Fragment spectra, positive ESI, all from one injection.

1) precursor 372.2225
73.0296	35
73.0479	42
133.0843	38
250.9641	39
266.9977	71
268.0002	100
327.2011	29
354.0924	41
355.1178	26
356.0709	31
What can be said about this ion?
Tentative composition C15H34NO9+. This scan alone may not settle the call. Some main peaks are unassigned, so the spectrum may be mixed. Elutes at 2.4 min.

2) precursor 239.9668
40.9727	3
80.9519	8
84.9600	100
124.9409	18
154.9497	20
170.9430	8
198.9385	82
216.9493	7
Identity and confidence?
Reads as inorganic or metal-containing ion. Elutes at 0.6 min.

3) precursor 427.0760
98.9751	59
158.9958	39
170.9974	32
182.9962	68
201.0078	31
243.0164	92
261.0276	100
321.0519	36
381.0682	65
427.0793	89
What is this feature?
Neutral losses: CH2O2 to 381.0682. No formula scored well. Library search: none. Elutes at 0.6 min.

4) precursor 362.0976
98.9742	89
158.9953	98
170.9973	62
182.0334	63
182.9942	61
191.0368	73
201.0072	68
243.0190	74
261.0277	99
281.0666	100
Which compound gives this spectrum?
Neutral losses: C6H12O6 to 182.0334. No formula scored well. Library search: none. Elutes at 0.7 min.

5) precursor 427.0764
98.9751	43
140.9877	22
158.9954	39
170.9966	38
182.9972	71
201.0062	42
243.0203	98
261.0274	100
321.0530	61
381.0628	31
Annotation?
No formula scored well. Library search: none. Elutes at 0.7 min.

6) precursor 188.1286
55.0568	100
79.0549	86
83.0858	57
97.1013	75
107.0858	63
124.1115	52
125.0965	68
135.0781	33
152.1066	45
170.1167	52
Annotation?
C9H18NO3+; most likely C9H17NO3 as [M+H]+. No structure assigned. Elutes at 2.7 min.
Structure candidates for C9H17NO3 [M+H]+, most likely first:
9-amino-9-oxononanoic acid, NC(=O)CCCCCCCC(=O)O (44%)
something else (56%)
Fragment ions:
170.1167 C9H16NO2+
152.1066 C9H14NO+
125.0965 C8H13O+
124.1115 C8H14N+
107.0858 C8H11+
97.1013 C7H13+
83.0858 C6H11+
79.0549 C6H7+

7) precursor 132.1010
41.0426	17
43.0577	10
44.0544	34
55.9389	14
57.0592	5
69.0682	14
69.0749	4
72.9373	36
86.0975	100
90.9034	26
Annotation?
C6H14NO2+; most likely C6H13NO2 as [M+H]+. No structure assigned. Some main peaks are unassigned, so the spectrum may be mixed. Elutes at 1.1 min.

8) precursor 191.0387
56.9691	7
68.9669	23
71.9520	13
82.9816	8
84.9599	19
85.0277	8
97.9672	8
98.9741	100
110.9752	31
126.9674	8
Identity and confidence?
Reads as calcium adduct ion (CaC6H14NOCl+). Elutes at 0.6 min.

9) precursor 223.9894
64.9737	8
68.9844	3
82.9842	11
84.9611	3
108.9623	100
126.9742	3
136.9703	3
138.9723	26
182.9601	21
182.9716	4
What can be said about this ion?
Reads as inorganic or metal-containing ion. Elutes at 0.6 min.

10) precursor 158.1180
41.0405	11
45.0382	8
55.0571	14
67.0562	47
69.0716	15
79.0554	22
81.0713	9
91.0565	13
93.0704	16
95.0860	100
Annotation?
Tentative composition C8H16NO2+. This ion alone may not settle the call. Elutes at 2.2 min.
Fragment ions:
95.0860 C7H11+
93.0704 C7H9+
81.0713 C6H9+
79.0554 C6H7+
69.0716 C5H9+

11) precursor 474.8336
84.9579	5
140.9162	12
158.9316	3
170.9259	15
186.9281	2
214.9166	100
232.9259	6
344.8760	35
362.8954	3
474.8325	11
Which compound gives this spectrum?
Reads as inorganic or metal-containing ion. Elutes at 0.6 min.

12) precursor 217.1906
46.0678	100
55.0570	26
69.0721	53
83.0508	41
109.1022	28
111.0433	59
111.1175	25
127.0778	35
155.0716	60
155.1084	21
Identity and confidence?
Low-mass fragments fit 111.1175 C8H15+. No formula scored well. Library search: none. Elutes at 2.6 min.

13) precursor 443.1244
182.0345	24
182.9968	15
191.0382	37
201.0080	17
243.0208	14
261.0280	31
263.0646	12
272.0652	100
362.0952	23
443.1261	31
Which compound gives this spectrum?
Neutral losses: C6H12O6 to 263.0646. No formula scored well. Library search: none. Elutes at 0.7 min.

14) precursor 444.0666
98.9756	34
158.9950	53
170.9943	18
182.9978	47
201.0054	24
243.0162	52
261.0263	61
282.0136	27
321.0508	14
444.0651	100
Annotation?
Neutral losses: C6H10O5 to 282.0136. No formula scored well. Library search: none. Elutes at 0.8 min.

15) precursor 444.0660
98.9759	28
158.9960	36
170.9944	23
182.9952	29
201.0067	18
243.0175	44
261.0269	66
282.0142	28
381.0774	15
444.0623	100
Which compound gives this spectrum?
Neutral losses: C6H10O5 to 282.0142. No formula scored well. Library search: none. Elutes at 0.7 min.

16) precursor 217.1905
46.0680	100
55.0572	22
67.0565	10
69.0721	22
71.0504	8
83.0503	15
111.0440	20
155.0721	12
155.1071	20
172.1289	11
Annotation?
No formula scored well. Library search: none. Elutes at 2.7 min.

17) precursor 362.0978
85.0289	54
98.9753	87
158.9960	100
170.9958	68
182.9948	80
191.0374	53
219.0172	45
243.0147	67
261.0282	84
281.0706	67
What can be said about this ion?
Low-mass fragments fit 85.0289 C4H5O2+. No formula scored well. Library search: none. Elutes at 0.6 min.

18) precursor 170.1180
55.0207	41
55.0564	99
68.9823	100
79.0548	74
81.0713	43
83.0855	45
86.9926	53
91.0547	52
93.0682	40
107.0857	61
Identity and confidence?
C9H16NO2+; most likely C9H15NO2 as [M+H]+. No structure assigned. Some main peaks are unassigned, so the spectrum may be mixed. Elutes at 2.6 min.

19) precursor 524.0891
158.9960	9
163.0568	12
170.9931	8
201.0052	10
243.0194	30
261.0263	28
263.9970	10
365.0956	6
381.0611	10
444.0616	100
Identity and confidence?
Formula candidates: C22H22NO12S+ (score 0.14, explains 97%). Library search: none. Elutes at 0.7 min.

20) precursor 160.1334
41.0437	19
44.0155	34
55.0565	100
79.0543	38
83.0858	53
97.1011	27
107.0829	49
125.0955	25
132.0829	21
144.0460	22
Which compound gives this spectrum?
The ion is C8H18NO2+. Some main peaks are unassigned, so the spectrum may be mixed. Elutes at 2.4 min.

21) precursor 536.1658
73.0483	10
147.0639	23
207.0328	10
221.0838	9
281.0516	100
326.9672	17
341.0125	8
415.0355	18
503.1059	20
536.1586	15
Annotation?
Reads as siloxane background ion. Elutes at 0.9 min.

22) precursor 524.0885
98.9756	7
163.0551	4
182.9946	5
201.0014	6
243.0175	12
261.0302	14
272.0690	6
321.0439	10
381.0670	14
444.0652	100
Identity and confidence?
Formula candidates: C22H22NO12S+ (score 0.18, explains 100%). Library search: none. Elutes at 0.7 min.

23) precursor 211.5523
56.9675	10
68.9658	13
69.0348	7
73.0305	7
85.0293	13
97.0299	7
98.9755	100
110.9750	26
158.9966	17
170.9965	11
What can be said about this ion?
No formula scored well. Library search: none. Elutes at 0.6 min.

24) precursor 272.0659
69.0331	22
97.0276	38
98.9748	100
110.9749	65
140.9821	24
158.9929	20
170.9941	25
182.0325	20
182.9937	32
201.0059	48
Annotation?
No formula scored well. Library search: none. Elutes at 0.7 min.

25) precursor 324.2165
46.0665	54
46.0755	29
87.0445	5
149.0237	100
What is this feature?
Tentative composition C18H30NO4+. Class: Benzene and substituted derivatives. Elutes at 0.9 min.
Fragment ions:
149.0237 C8H5O3+
87.0445 C4H7O2+
46.0665 C2H8N+

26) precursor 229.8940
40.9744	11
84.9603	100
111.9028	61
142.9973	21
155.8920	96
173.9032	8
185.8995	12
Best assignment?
Reads as inorganic or metal-containing ion. Elutes at 0.6 min.

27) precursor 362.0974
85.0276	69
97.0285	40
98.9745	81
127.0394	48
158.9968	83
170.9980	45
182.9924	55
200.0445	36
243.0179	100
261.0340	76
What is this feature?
Neutral losses: C6H10O5 to 200.0445. No formula scored well. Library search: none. Elutes at 0.7 min.

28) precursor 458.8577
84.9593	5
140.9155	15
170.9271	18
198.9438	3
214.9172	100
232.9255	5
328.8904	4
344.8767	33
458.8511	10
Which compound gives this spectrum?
Reads as inorganic or metal-containing ion. Elutes at 0.6 min.

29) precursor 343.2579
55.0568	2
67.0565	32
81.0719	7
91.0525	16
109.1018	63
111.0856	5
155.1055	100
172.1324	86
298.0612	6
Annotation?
Tentative composition C18H35N2O4+. Elutes at 2.8 min.
Fragment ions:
172.1324 C9H18NO2+
155.1055 C9H15O2+
109.1018 C8H13+
91.0525 C7H7+

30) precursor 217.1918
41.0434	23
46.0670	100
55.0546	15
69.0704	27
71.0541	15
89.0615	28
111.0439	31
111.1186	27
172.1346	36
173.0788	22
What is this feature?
Neutral losses: C2H7N to 172.1346. Low-mass fragments fit 69.0704 C5H9+, 55.0546 C4H7+. No formula scored well. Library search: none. Elutes at 2.7 min.

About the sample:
Source given for the study: unidentified soil organisms
Mass spectrometer: TripleTOF 5600
Material: soil
Method: positive mode, TripleTOF 5600
Data set: Nitrogen deposition soil samples
